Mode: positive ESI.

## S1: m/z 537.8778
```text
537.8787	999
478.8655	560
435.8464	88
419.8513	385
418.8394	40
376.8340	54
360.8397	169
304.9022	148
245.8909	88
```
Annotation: Reads as inorganic or metal-containing ion. (p = 0.80). Eluted at 5.0 min.

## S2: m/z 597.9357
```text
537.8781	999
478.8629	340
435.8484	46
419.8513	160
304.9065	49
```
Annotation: Reads as inorganic or metal-containing ion. (p = 0.80). Eluted at 5.0 min.

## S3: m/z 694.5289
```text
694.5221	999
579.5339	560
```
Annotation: Tentative formulas, best first: C37H78NO6P2+ (score 0.33, explains 72%). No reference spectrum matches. Eluted at 5.5 min.

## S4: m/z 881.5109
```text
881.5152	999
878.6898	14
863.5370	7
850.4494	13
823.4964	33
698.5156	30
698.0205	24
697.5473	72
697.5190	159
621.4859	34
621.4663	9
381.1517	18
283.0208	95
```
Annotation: Tentatively the lipid PI 36:4 (C45H79O13P, [M+Na]+). A better scan would help confirm this. (p = 0.70). Eluted at 5.2 min.

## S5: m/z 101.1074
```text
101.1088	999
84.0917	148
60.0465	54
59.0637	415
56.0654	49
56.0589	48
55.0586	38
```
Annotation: The ion is C5H13N2+. Possibly formed in the source. Eluted at 5.1 min.

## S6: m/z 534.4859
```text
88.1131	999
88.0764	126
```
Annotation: Tentative formulas, best first: C34H64NO3+ (score 0.60, explains 55%). If right, neutral C34H63NO3, [M+H]+. If C34H64NO3+: fragment formulas: 88.1131 C5H14N+, 88.0764 C4H10NO+. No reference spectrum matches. Eluted at 5.5 min.

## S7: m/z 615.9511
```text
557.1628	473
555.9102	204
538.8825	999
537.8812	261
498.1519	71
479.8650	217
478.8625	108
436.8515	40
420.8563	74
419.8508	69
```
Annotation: Reads as inorganic or metal-containing ion. (p = 0.65). Eluted at 5.8 min.

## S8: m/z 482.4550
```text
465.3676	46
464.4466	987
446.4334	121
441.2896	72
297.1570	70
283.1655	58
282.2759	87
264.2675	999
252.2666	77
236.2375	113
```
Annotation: Tentatively the lipid Cer 30:1;O2 (C30H59NO3, [M+H]+). (p = 0.63). Eluted at 5.5 min.
Peak formulas, by exact mass: 236.2375 C16H30N+; 264.2675 C18H34N+; 464.4466 C30H58NO2+ (H2O lost)

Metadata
Organism or sample type: Homo sapiens
Sample: clinical group: Sudden Infant Death Syndrome; method: positive mode; material: postmortem serum
Data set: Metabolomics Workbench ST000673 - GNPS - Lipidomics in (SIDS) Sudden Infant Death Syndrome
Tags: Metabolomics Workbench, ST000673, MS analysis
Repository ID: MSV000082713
